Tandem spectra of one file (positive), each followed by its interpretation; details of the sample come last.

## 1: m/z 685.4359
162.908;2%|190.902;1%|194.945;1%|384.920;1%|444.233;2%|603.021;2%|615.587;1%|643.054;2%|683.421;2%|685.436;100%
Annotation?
Composition C42H63NaO4P+; not identified further. This ion alone may not settle the call. RT = 600 s

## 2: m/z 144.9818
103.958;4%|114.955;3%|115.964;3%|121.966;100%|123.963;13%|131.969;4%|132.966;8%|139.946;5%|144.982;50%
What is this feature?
Reads as inorganic or metal-containing ion. Estimated probability 0.80. RT = 584 s

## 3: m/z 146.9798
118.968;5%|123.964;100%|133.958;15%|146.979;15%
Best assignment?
Reads as inorganic or metal-containing ion. Estimated probability 0.80. RT = 597 s
